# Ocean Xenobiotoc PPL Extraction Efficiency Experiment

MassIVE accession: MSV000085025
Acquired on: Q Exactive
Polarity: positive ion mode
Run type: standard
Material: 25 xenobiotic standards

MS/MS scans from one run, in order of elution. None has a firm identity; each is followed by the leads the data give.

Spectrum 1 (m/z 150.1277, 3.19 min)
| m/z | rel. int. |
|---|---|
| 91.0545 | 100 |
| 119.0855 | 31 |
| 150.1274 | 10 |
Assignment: Ion formula C10H16N+; adduct and structure open. Likely class: Benzene and substituted derivatives. Estimated probability 1.00.
Annotated peaks: m/z 91.0545 C7H7+ loss of C3H9N; m/z 119.0855 C9H11+ loss of CH5N; m/z 150.1274 C10H16N+ precursor

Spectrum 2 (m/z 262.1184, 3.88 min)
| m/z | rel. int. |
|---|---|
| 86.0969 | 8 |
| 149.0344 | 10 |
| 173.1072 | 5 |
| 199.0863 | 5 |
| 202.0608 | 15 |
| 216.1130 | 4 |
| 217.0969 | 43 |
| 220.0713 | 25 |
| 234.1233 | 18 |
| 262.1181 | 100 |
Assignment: Likely Imazapyr, CC(C)C1(C)NC(c2ncccc2C(=O)O)=NC1=O (C13H15N3O3, [M+H]+). Likely class: Carboxylic acids and derivatives. Estimated probability 0.86.
Possible structures for C13H15N3O3 [M+H]+ (probability): Imazapyr, CC(C)C1(C)NC(c2ncccc2C(=O)O)=NC1=O: 86%; something else: 14%
Annotated peaks: m/z 86.0969 C5H12N+; m/z 149.0344 C7H5N2O2+; m/z 173.1072 C11H13N2+ loss of C2H3NO3; m/z 199.0863 C12H11N2O+ loss of CH5NO2; m/z 202.0608 C10H8N3O2+ loss of C3H8O; m/z 216.1130 C12H14N3O+ loss of CH2O2; m/z 217.0969 C12H13N2O2+ loss of CH3NO; m/z 220.0713 C10H10N3O3+ loss of C3H6; m/z 262.1181 C13H16N3O3+ precursor

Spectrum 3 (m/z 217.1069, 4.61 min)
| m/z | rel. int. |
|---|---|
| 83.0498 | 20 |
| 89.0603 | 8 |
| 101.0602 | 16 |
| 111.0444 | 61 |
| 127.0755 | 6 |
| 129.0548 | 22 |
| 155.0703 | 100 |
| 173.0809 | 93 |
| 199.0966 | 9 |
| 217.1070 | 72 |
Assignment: [M+H]+ of C10H16O5; best candidate, uncertain: Lactone G (AA-DEG), O=C1CCCCC(=O)OCCOCCO1. Estimated probability 0.62.
Possible structures for C10H16O5 [M+H]+ (probability): Lactone G (AA-DEG), O=C1CCCCC(=O)OCCOCCO1: 62%; something else: 38%
Annotated peaks: m/z 83.0498 C5H7O+; m/z 89.0603 C4H9O2+; m/z 101.0602 C5H9O2+; m/z 111.0444 C6H7O2+; m/z 127.0755 C7H11O2+ loss of C3H6O3; m/z 129.0548 C6H9O3+ loss of C4H8O2; m/z 155.0703 C8H11O3+ loss of C2H6O2; m/z 173.0809 C8H13O4+ loss of C2H4O; m/z 199.0966 C10H15O4+ loss of H2O; m/z 217.1070 C10H17O5+ precursor

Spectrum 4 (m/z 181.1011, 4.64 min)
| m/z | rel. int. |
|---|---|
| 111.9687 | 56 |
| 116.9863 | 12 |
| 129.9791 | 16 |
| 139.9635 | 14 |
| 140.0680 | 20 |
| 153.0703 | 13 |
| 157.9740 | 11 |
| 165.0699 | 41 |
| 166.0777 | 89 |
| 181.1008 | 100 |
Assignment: Ion formula probably C14H13+.

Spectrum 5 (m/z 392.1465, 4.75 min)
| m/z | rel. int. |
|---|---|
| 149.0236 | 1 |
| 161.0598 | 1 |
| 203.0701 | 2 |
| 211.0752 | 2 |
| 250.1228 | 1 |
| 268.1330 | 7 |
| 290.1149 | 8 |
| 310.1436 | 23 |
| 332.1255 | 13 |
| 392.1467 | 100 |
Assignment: Likely Diacetylmorphine (Heroin), CC(=O)Oc1ccc2c3c1OC1C(OC(C)=O)C=CC4C(C2)N(C)CCC341 (C21H23NO5, [M+Na]+). Likely class: Morphinans. Estimated probability 0.81.
Possible structures for C21H23NO5 [M+Na]+ (probability): Diacetylmorphine (Heroin), CC(=O)Oc1ccc2c3c1OC1C(OC(C)=O)C=CC4C(C2)N(C)CCC341: 81%; CC(=O)OC12CCC(=O)C3Oc4c(C)ccc5c4C31CCN(C(C)=O)C2C5: 6%; COc1ccc2c3c1OC1C(OC(C)=O)=CCC4C(C2)N(C(C)=O)CCC314: 3%; something else: 10%
Annotated peaks: m/z 149.0236 C8H5O3+; m/z 161.0598 C10H9O2+; m/z 203.0701 C12H11O3+; m/z 211.0752 C14H11O2+; m/z 250.1228 C17H16NO+; m/z 268.1330 C17H18NO2+; m/z 290.1149 C17H17NNaO2+; m/z 310.1436 C19H20NO3+ loss of C2H3NaO2; m/z 332.1255 C19H19NNaO3+ loss of C2H4O2; m/z 392.1467 C21H23NNaO5+ precursor

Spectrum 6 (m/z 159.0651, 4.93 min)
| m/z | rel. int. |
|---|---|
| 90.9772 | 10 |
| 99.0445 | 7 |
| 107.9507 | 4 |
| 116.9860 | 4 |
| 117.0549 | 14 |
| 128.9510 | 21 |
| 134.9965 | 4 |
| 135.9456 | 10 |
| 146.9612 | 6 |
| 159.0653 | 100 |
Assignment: Ion formula probably C7H11O4+. Possibly formed in the source.

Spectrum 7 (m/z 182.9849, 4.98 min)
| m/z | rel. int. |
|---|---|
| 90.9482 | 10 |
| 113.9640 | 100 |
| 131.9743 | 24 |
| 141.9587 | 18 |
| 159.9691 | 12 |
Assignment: Reads as inorganic or metal-containing ion. Estimated probability 0.80.

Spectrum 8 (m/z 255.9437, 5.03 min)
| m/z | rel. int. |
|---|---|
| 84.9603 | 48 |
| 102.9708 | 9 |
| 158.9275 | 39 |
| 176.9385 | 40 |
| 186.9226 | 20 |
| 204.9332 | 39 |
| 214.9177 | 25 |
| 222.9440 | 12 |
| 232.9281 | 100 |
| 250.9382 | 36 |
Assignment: Reads as inorganic or metal-containing ion. Estimated probability 0.80.

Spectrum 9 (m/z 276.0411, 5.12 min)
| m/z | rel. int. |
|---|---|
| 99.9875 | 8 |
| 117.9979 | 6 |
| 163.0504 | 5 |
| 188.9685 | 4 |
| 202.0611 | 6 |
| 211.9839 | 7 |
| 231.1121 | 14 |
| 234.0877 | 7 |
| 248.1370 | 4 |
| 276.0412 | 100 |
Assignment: Ion formula C10H11N3NaO3S+; adduct and structure open. Another ion of the same compound would help confirm this.

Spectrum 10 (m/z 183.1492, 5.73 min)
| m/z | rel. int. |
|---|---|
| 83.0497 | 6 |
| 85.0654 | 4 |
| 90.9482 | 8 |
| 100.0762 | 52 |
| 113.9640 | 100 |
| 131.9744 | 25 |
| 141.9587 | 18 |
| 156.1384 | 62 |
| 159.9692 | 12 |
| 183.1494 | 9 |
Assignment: Ion formula probably C10H19N2O+. Possibly formed in the source. Some main peaks are unassigned, so the spectrum may be mixed.

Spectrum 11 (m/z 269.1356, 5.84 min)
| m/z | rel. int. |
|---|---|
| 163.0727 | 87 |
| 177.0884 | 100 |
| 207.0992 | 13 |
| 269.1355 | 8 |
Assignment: Ion formula probably C12H22NaO5+. Another ion of the same compound would help confirm this. Estimated probability 0.63.
Annotated peaks: m/z 163.0727 C8H12NaO2+; m/z 177.0884 C9H14NaO2+ loss of C3H8O3; m/z 207.0992 C10H16NaO3+ loss of C2H6O2; m/z 269.1355 C12H22NaO5+ precursor

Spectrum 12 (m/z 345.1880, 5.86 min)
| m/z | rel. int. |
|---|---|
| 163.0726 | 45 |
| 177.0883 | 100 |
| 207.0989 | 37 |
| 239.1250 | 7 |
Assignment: Ion formula probably C13H25N6O5+. Another ion of the same compound would help confirm this. Estimated probability 0.79.
Annotated peaks: m/z 207.0989 C7H15N2O5+; m/z 239.1250 C9H15N6O2+

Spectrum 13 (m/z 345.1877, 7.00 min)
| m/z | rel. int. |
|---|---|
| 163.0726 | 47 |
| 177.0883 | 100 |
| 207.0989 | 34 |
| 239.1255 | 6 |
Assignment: No formula scored well. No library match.

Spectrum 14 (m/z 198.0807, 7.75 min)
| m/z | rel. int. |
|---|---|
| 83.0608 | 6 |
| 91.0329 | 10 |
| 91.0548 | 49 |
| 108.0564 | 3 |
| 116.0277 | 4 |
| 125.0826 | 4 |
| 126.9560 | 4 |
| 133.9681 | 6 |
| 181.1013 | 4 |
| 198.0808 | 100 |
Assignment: Ion formula probably C7H12N5S+. This spectrum alone may not be enough to confirm it. Estimated probability 0.76.
Possible structures for C7H11N5S [M+H]+ (probability): 2-N-cyclopropyl-6-methylsulfanyl-1,3,5-triazine-2,4-diamine, CSc1nc(N)nc(NC2CC2)n1: 9%; 6-methylsulfanyl-2-N-prop-2-enyl-1,3,5-triazine-2,4-diamine, C=CCNc1nc(N)nc(SC)n1: 7%; something else: 84%
Annotated peaks: m/z 83.0608 C4H7N2+; m/z 91.0329 C2H7N2S+; m/z 108.0564 C5H6N3+ loss of C2H6N2S; m/z 116.0277 C3H6N3S+ loss of C4H6N2; m/z 125.0826 C5H9N4+ loss of C2H3NS; m/z 198.0808 C7H12N5S+ precursor

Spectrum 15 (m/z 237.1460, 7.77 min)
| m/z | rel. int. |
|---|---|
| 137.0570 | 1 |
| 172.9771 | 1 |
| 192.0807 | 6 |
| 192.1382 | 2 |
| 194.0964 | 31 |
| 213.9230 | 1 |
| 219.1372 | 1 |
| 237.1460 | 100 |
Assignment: Ion formula C12H22NaO3+; adduct and structure open. Another ion of the same compound would help confirm this.

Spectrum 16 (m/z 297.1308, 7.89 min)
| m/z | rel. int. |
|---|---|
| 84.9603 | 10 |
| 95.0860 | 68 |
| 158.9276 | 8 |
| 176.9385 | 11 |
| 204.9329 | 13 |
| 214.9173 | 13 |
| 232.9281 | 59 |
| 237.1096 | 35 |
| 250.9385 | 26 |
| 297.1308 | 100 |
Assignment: Likely formula C13H22O6 ([M+Na]+, ion C13H22NaO6+).

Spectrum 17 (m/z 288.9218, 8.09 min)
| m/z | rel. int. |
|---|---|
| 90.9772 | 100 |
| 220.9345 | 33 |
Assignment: Reads as inorganic or metal-containing ion. Estimated probability 0.80.

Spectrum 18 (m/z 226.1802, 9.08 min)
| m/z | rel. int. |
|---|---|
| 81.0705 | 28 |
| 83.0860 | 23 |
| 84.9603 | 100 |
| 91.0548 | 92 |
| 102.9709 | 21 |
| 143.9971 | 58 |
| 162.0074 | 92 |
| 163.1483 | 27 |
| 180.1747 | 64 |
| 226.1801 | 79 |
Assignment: Ion formula probably C13H24NO2+. Estimated probability 0.80.
Annotated peaks: m/z 81.0705 C6H9+; m/z 83.0860 C6H11+; m/z 91.0548 C7H7+; m/z 163.1483 C12H19+ loss of CH5NO2; m/z 180.1747 C12H22N+ loss of CH2O2; m/z 226.1801 C13H24NO2+ precursor

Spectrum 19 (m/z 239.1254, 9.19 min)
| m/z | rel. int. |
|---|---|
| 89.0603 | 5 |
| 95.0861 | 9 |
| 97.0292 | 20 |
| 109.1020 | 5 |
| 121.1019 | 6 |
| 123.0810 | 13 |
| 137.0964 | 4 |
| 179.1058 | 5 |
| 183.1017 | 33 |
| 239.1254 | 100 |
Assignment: Likely formula C11H20O4 ([M+Na]+, ion C11H20NaO4+). Estimated probability 0.78.
Annotated peaks: m/z 89.0603 C4H9O2+; m/z 95.0861 C7H11+; m/z 97.0292 C5H5O2+; m/z 109.1020 C8H13+; m/z 121.1019 C9H13+; m/z 123.0810 C8H11O+; m/z 137.0964 C9H13O+; m/z 183.1017 C10H15O3+ loss of CH5NaO; m/z 239.1254 C11H20NaO4+ precursor

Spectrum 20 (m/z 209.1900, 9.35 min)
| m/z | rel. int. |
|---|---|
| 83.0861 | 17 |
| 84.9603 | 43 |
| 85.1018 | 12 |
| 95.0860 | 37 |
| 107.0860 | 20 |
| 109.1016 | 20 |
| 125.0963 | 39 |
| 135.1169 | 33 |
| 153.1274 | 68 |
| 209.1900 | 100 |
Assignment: Ion formula C14H25O+; adduct and structure open. Estimated probability 1.00.
Possible structures for C14H26O2 [M+H-H2O]+ (probability): 2,4,7,9-Tetramethyl-5-decyne-4,7-diol, CC(C)CC(C)(O)C#CC(C)(O)CC(C)C: 30%; something else: 70%
Annotated peaks: m/z 83.0861 C6H11+; m/z 85.1018 C6H13+; m/z 95.0860 C7H11+; m/z 107.0860 C8H11+; m/z 109.1016 C8H13+; m/z 125.0963 C8H13O+ loss of C6H12; m/z 135.1169 C10H15+ loss of C4H10O; m/z 153.1274 C10H17O+ loss of C4H8; m/z 209.1900 C14H25O+ precursor

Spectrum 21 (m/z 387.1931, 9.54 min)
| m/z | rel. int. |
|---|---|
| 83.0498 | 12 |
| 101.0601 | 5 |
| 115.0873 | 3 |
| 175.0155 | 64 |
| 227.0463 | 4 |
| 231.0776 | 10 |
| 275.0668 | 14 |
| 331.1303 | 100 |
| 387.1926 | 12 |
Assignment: Ion formula probably C21H27N2O5+. Estimated probability 0.75.
Annotated peaks: m/z 83.0498 C5H7O+; m/z 101.0601 C5H9O2+; m/z 227.0463 C12H7N2O3+; m/z 231.0776 C12H11N2O3+; m/z 275.0668 C13H11N2O5+; m/z 331.1303 C17H19N2O5+ loss of C4H8; m/z 387.1926 C21H27N2O5+ precursor

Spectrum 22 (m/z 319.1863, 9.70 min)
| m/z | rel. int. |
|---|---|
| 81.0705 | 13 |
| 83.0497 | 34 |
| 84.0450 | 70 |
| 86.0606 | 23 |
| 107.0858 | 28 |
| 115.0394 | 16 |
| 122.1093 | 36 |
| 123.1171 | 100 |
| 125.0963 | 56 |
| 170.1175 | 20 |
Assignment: Likely formula C14H23NO6 ([M+NH4]+, ion C14H27N2O6+). Likely class: Fatty Acyls. Another ion of the same compound would help confirm this. Estimated probability 0.90.
Annotated peaks: m/z 81.0705 C6H9+; m/z 83.0497 C5H7O+; m/z 84.0450 C4H6NO+; m/z 86.0606 C4H8NO+; m/z 107.0858 C8H11+; m/z 115.0394 C5H7O3+; m/z 123.1171 C9H15+; m/z 125.0963 C8H13O+; m/z 170.1175 C9H16NO2+

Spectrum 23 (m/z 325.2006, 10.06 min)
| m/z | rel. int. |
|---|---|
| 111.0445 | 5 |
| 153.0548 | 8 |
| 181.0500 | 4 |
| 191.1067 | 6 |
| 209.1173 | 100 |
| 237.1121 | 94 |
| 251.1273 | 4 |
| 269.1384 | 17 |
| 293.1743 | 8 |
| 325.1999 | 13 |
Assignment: Likely formula C18H28O5 ([M+H]+, ion C18H29O5+). Estimated probability 0.84.
Annotated peaks: m/z 111.0445 C6H7O2+; m/z 153.0548 C8H9O3+; m/z 181.0500 C9H9O4+; m/z 191.1067 C12H15O2+; m/z 209.1173 C12H17O3+; m/z 237.1121 C13H17O4+ loss of C5H12O; m/z 269.1384 C14H21O5+ loss of C4H8; m/z 325.1999 C18H29O5+ precursor

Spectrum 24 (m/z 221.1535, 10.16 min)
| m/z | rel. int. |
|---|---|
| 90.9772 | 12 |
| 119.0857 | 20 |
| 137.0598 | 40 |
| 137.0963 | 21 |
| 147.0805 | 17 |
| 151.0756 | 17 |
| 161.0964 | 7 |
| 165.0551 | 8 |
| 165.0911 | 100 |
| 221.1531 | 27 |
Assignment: [M+H]+ of C14H20O2; best candidate, uncertain: 2,6-Di-tert-butyl-1,4-benzoquinone, CC(C)(C)C1=CC(=O)C=C(C(C)(C)C)C1=O. Estimated probability 0.63.
Possible structures for C14H20O2 [M+H]+ (probability): 2,6-Di-tert-butyl-1,4-benzoquinone, CC(C)(C)C1=CC(=O)C=C(C(C)(C)C)C1=O: 63%; CC(C)(C)C1=CC(=O)C(C(C)(C)C)=CC1=O: 7%; 2,2,5,7,8-Pentamethyl-6-chromanol, Cc1c(C)c2c(c(C)c1O)CCC(C)(C)O2: 6%; 2,6-di(butan-2-yl)cyclohexa-2,5-diene-1,4-dione, CCC(C)C1=CC(=O)C=C(C(C)CC)C1=O: 4%; something else: 20%
Annotated peaks: m/z 119.0857 C9H11+; m/z 137.0598 C8H9O2+ loss of C6H12; m/z 137.0963 C9H13O+ loss of C5H8O; m/z 147.0805 C10H11O+ loss of C4H10O; m/z 151.0756 C9H11O2+ loss of C5H10; m/z 161.0964 C11H13O+ loss of C3H8O; m/z 165.0911 C10H13O2+ loss of C4H8; m/z 221.1531 C14H21O2+ precursor

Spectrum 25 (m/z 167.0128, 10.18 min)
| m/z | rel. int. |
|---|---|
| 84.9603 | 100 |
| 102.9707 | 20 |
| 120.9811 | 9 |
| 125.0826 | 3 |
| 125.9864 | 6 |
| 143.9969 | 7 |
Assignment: Reads as inorganic or metal-containing ion. Estimated probability 0.80.

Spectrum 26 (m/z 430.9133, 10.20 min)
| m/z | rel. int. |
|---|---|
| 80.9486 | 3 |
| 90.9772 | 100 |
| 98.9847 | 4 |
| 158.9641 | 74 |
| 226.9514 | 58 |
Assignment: Likely salt cluster ion: C6H6O12Na7+. Estimated probability 0.84.

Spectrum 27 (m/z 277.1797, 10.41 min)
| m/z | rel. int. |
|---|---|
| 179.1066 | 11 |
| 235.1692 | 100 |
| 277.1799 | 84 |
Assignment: Likely formula C17H24O3 ([M+H]+, ion C17H25O3+). Estimated probability 0.74.
Possible structures for C17H24O3 [M+H]+ (probability): (3,6-ditert-butyl-2-formylphenyl) acetate, CC(=O)Oc1c(C(C)(C)C)ccc(C(C)(C)C)c1C=O: 9%; (2,6-ditert-butyl-4-formylphenyl) acetate, CC(=O)Oc1c(C(C)(C)C)cc(C=O)cc1C(C)(C)C: 4%; CC(=O)OC=C1C=C(C(C)(C)C)C(=O)C(C(C)(C)C)=C1: 3%; something else: 84%
Annotated peaks: m/z 179.1066 C11H15O2+ loss of C6H10O; m/z 235.1692 C15H23O2+ loss of C2H2O; m/z 277.1799 C17H25O3+ precursor

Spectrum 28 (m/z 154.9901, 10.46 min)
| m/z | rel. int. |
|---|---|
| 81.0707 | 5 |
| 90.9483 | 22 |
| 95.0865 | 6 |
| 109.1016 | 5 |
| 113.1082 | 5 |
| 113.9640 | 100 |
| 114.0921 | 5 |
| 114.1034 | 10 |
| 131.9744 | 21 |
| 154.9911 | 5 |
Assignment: Likely iron adduct ion: FeC4H7N2O+. Estimated probability 0.92.

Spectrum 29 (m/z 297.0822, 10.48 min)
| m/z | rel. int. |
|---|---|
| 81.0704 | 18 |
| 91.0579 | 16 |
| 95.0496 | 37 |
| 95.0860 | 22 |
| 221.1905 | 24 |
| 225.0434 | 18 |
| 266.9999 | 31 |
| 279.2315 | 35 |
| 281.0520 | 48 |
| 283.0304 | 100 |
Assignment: Low-mass fragments fit 95.0860 C7H11+, 95.0496 C6H7O+, 81.0704 C6H9+. No formula scored well. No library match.

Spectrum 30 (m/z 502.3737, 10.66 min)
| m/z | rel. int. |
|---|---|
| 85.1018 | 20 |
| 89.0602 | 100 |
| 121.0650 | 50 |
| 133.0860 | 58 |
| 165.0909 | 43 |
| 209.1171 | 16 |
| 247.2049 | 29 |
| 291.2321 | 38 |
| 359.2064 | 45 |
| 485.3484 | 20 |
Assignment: [M+NH4]+ of C27H48O7; a weak lead is CCCCCCCCCc1ccc(OCCOCCOCCOCCOCCOCCO)cc1 or something close to it. Likely class: Benzene and substituted derivatives. Estimated probability 0.51.
Possible structures for C27H48O7 [M+NH4]+ (probability): CCCCCCC(C)(C)c1ccc(OCCOCCOCCOCCOCCOCCO)cc1: 21%; CCCCCCCCCc1ccc(OCCOCCOCCOCCOCCOCCO)cc1: 14%; something else: 65%
Annotated peaks: m/z 85.1018 C6H13+; m/z 121.0650 C8H9O+; m/z 165.0909 C10H13O2+; m/z 209.1171 C12H17O3+; m/z 359.2064 C18H31O7+; m/z 485.3484 C27H49O7+ loss of NH3
